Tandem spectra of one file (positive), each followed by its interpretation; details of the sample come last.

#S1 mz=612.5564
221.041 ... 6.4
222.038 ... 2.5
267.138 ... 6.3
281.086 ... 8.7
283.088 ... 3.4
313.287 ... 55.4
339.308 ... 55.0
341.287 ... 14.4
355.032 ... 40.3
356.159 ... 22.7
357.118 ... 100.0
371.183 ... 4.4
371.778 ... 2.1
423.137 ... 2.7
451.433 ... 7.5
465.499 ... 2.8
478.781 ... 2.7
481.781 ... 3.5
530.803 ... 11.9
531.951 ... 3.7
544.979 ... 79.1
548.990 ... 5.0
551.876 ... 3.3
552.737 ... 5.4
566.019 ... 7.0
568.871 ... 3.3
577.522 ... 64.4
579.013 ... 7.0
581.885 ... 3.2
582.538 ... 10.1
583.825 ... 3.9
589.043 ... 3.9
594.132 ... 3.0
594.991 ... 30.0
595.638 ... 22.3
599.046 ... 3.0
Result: Mass differences fit H2O + NH3 to 577.522. Main product ions: 577.522 C37H69O4+, 313.287 C23H37+. Ion formula probably C37H74NO5+. Some main peaks are unassigned, so the spectrum may be mixed. RT = 1895 s

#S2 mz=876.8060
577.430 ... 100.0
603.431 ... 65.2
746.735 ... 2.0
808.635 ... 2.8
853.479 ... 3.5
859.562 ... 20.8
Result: Ion formula probably C55H106NO6+. A better scan would help confirm this. Some main peaks are unassigned, so the spectrum may be mixed. RT = 1896 s

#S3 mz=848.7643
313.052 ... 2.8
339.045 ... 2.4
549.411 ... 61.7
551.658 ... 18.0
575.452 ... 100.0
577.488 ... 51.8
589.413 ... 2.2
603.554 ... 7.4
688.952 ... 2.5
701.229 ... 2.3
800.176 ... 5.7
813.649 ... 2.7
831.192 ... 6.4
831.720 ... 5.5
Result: Composition C53H102NO6+; not identified further. A better scan would help confirm this. Some main peaks are unassigned, so the spectrum may be mixed. RT = 1910 s

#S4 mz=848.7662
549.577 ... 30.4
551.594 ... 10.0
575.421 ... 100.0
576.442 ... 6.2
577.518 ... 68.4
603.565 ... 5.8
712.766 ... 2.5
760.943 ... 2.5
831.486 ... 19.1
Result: Ion formula probably C53H102NO6+. Some main peaks are unassigned, so the spectrum may be mixed. RT = 1928 s

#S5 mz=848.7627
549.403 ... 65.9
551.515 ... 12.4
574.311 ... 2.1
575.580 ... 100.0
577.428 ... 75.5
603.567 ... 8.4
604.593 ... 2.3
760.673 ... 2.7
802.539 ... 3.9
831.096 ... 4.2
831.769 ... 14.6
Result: Ion formula probably C53H102NO6+. A better scan would help confirm this. Some main peaks are unassigned, so the spectrum may be mixed. RT = 1938 s

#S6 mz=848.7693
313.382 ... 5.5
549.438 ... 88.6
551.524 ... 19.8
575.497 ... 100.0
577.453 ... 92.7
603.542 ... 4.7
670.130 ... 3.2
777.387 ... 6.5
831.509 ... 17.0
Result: Ion formula probably C53H102NO6+. Some main peaks are unassigned, so the spectrum may be mixed. RT = 1943 s

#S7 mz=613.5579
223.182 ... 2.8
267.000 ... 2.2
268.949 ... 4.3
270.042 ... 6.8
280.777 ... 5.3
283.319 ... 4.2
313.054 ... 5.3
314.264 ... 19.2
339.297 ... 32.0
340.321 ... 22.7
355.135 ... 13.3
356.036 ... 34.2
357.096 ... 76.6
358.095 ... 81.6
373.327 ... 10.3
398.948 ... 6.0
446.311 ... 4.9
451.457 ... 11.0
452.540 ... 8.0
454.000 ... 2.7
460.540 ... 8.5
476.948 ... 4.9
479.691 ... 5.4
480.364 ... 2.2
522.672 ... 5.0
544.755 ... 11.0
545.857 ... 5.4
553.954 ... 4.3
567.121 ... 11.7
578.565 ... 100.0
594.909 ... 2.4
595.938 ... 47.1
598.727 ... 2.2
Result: Ion formula probably C37H74NO5+. What was isolated is the M+1 isotope of that ion. RT = 1968 s

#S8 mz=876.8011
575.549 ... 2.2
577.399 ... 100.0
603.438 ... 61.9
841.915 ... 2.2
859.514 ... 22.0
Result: Ion formula probably C55H106NO6+. A better scan would help confirm this. Some main peaks are unassigned, so the spectrum may be mixed. RT = 1971 s

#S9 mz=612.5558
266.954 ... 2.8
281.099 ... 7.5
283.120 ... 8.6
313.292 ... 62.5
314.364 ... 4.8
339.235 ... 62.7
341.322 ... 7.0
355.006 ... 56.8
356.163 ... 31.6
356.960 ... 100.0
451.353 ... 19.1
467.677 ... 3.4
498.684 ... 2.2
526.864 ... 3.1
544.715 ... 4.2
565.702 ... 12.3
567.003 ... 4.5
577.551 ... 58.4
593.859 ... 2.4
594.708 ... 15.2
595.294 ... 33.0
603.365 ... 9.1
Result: Ion formula probably C37H74NO5+. A better scan would help confirm this. Some main peaks are unassigned, so the spectrum may be mixed. RT = 1972 s

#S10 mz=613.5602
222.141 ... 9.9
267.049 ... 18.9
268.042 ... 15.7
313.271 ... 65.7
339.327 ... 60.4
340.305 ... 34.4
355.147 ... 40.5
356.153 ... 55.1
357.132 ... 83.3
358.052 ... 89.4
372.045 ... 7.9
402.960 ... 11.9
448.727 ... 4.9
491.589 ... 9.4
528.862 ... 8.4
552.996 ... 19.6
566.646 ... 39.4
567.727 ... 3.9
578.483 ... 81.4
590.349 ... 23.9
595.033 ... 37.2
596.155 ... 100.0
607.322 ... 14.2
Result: Ion formula probably C37H74NO5+. What was isolated is the M+1 isotope of that ion. RT = 1977 s

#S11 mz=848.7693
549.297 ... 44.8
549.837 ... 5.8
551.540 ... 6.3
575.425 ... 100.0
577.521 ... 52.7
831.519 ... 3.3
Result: Peaks explained: 577.521 C37H69O4+, 551.540 C36H71O3+. Ion formula probably C53H102NO6+. Some main peaks are unassigned, so the spectrum may be mixed. RT = 1986 s

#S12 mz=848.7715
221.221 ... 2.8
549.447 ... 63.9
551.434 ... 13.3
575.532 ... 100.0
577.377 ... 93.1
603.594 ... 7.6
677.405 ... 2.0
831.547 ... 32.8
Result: Assigned ions: 551.434 C33H59O6+, 549.447 C34H61O5+. Ion formula probably C53H102NO6+. Confidence 0.52. RT = 1990 s

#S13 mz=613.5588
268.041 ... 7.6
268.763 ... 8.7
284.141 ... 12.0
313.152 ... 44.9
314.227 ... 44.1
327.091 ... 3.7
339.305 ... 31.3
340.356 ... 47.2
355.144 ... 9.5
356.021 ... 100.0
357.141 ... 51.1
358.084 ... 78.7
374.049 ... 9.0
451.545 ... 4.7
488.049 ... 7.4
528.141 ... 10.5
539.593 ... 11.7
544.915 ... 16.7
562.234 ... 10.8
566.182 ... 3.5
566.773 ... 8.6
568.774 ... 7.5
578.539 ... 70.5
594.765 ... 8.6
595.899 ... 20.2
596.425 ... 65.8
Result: Ion formula probably C37H74NO5+. What was isolated is the M+1 isotope of that ion. RT = 1996 s

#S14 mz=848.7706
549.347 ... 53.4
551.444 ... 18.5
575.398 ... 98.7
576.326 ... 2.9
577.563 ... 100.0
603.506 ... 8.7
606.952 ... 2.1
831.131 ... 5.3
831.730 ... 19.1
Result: Ion formula probably C53H102NO6+. A better scan would help confirm this. Some main peaks are unassigned, so the spectrum may be mixed. RT = 1997 s

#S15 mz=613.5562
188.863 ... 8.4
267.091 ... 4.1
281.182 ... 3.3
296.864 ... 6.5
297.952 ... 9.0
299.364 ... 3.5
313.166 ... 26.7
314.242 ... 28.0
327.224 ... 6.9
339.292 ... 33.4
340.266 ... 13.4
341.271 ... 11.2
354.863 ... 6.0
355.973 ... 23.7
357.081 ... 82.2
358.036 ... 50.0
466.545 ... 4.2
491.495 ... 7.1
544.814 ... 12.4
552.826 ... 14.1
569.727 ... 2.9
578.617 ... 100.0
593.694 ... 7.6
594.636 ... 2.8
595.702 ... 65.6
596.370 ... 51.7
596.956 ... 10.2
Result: Ion formula probably C37H74NO5+. What was isolated is the M+1 isotope of that ion. RT = 2002 s

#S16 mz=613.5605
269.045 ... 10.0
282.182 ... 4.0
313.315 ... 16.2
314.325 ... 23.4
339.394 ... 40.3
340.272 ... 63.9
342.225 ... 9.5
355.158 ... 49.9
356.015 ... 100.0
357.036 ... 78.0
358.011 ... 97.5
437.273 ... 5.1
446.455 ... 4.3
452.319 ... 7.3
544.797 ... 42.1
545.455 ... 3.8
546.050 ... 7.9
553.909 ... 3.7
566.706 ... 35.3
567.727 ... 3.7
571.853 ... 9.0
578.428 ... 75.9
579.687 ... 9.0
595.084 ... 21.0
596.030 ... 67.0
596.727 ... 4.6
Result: Ion formula probably C37H74NO5+. What was isolated is the M+1 isotope of that ion. RT = 2010 s

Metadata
Organism or sample type: Mus musculus
Instrument: LTQ-FT Thermo Scientific
Study design: Lipid droplets were isolated from hepatocytes of mice that were fed normal chow, fasted, or fed a high-fat diet. Lipidomic profiles of triacylglycerols and phospholipids were compared to see how nutritional stress changes the lipid droplet lipidome.
Run details: material: hepatocyte lipid droplets; genotype: wild type; treatment: fed normal chow diet; method: phospholipid positive mode LC-MS, FT-ICR
Data set: MetaboLights MTBLS26 - GNPS Lipidomic analysis of lipid droplets from murine hepatocytes reveals distinct signatures for nutritional stress.
Tags: murine
MassIVE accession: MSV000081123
